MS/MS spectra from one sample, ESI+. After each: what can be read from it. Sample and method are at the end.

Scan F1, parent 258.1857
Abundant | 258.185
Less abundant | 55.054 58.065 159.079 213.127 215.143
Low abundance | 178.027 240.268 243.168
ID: [M+H]+ of C17H23NO; best candidate, uncertain: Pirandamine, CN(C)CCC1(C)OCCC2=C1Cc1ccccc12. (p = 0.53).
Chance of each structure for C17H23NO [M+H]+: Pirandamine, CN(C)CCC1(C)OCCC2=C1Cc1ccccc12 53%; none of these 47%

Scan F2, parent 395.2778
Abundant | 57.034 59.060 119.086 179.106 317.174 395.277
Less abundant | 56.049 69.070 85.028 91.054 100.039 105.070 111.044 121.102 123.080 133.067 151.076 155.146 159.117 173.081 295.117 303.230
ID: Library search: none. No formula scored well. By mass alone: 121.102 C9H13+, 119.086 C9H11+, 111.044 C6H7O2+, 100.039 C4H6NO2+, 91.054 C7H7+, 59.060 C2H7N2+, 57.034 C3H5O+, 56.049 C3H6N+. Possible markers: 91.054 (benzyl or tropylium).

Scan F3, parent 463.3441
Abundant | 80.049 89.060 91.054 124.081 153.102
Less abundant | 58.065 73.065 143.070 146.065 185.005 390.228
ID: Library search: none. No formula scored well. By mass alone: 153.102 C8H13N2O+, 91.054 C7H7+, 89.060 C4H9O2+, 80.049 C5H6N+, 73.065 C4H9O+, 58.065 C3H8N+. Possible markers: 91.054 (benzyl or tropylium), 89.060 (polyethylene glycol unit).

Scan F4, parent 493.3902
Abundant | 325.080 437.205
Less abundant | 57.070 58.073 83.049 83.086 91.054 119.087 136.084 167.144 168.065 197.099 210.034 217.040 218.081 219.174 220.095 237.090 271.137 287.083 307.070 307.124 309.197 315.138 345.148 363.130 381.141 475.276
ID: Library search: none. No formula scored well. By mass alone: 167.144 C11H19O+, 91.054 C7H7+, 83.086 C6H11+, 83.049 C5H7O+, 57.070 C4H9+. Possible markers: 91.054 (benzyl or tropylium).

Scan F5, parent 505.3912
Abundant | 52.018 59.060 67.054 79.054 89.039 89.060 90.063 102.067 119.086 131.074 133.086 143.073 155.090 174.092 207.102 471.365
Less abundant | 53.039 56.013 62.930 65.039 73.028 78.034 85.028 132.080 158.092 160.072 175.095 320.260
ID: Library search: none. No formula scored well. By mass alone: 133.086 C6H13O3+, 119.086 C9H11+, 89.060 C4H9O2+, 89.039 C7H5+, 79.054 C6H7+, 67.054 C5H7+, 59.060 C2H7N2+, 52.018 C3H2N+. Possible markers: 133.086 (polyethylene glycol unit), 89.060 (polyethylene glycol unit).

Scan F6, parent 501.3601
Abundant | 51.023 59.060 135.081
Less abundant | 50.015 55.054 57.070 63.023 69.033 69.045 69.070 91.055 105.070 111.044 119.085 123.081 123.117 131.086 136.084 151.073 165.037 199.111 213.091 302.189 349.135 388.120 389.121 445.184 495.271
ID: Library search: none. No formula scored well. By mass alone: 135.081 C9H11O+, 119.085 C9H11+, 111.044 C6H7O2+, 105.070 C8H9+, 69.070 C5H9+, 63.023 C5H3+, 59.060 C2H7N2+, 51.023 C4H3+.

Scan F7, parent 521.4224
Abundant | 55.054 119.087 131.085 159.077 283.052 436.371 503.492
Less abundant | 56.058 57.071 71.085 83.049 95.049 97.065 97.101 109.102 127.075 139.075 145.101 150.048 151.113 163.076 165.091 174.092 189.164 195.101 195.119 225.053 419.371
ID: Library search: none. Candidate ion formulas, none certain: C32H57O5+ 0.17. By mass alone: 131.085 C10H11+, 127.075 C7H11O2+, 109.102 C8H13+, 97.101 C7H13+, 97.065 C6H9O+, 95.049 C6H7O+, 71.085 C5H11+, 55.054 C4H7+.

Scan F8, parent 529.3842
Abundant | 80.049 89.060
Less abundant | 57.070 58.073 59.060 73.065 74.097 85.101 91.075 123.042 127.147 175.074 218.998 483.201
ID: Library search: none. No formula scored well. By mass alone: 127.147 C9H19+, 91.075 C4H11O2+, 89.060 C4H9O2+, 85.101 C6H13+, 80.049 C5H6N+, 74.097 C4H12N+, 73.065 C4H9O+, 57.070 C4H9+. Possible markers: 89.060 (polyethylene glycol unit).
